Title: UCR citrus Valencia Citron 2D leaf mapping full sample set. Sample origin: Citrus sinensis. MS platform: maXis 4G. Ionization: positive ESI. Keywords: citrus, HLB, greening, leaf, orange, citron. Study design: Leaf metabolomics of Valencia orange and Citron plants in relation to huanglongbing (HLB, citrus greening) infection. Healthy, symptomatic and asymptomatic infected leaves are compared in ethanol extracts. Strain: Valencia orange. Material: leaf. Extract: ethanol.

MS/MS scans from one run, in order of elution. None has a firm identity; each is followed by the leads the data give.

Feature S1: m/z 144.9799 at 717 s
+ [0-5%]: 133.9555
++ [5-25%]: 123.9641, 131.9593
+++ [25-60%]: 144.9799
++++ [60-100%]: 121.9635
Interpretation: Likely inorganic or metal-containing ion. A better scan would help confirm this. Estimated probability 0.77.

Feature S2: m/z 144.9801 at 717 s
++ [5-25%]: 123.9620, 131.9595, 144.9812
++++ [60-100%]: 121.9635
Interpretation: Likely inorganic or metal-containing ion. Estimated probability 0.80.

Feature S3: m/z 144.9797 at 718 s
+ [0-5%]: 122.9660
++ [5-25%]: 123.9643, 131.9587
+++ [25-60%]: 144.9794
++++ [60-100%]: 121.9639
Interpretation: Likely inorganic or metal-containing ion. Estimated probability 0.80.

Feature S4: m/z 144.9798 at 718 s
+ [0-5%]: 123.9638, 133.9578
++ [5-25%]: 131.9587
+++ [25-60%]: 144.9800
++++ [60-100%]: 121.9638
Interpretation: Likely inorganic or metal-containing ion. A better scan would help confirm this. Estimated probability 0.78.

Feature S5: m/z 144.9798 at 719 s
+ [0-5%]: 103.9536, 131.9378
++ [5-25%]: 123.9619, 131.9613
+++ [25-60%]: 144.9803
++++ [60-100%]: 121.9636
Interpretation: Likely inorganic or metal-containing ion. Estimated probability 0.80.

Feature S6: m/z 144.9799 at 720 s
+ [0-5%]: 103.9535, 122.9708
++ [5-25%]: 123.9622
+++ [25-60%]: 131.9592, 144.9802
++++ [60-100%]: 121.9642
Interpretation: Likely inorganic or metal-containing ion. A better scan would help confirm this. Estimated probability 0.75.

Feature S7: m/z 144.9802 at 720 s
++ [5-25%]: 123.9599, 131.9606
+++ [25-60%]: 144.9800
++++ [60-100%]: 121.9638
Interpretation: Tentative composition C2H7ClO3P+. A better scan would help confirm this. Much of the strong signal is not assigned to this ion.

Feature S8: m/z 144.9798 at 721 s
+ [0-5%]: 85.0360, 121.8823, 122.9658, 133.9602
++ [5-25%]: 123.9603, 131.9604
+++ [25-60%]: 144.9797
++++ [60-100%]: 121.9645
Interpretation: Likely inorganic or metal-containing ion. Estimated probability 0.80.

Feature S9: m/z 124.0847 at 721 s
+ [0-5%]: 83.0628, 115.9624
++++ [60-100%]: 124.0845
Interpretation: Tentative composition C4H11N3Na+. A better scan would help confirm this.

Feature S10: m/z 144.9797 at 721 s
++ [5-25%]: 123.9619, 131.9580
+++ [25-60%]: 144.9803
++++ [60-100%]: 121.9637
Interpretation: Likely inorganic or metal-containing ion. A better scan would help confirm this. Estimated probability 0.74.

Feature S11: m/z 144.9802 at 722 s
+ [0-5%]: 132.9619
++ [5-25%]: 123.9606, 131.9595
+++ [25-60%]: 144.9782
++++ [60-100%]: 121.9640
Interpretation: Tentative composition C2H7ClO3P+. A better scan would help confirm this. Much of the strong signal is not assigned to this ion.

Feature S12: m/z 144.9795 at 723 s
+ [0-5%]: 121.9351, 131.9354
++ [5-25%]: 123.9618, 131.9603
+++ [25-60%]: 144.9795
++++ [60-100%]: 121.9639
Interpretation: Likely inorganic or metal-containing ion. A better scan would help confirm this. Estimated probability 0.59.

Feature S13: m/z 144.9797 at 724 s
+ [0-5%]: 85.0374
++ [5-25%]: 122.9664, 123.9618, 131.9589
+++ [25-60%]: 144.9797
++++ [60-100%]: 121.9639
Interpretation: Likely inorganic or metal-containing ion. Estimated probability 0.80.

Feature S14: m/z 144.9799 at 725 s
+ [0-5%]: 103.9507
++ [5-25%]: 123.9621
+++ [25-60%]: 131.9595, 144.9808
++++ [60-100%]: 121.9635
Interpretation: Likely inorganic or metal-containing ion. A better scan would help confirm this. Estimated probability 0.77.

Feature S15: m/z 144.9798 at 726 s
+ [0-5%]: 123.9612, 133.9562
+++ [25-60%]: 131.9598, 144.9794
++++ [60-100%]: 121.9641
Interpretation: Likely inorganic or metal-containing ion. A better scan would help confirm this. Estimated probability 0.77.

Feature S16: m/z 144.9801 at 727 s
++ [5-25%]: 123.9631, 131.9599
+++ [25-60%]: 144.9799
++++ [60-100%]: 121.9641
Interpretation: Likely inorganic or metal-containing ion. A better scan would help confirm this. Estimated probability 0.77.
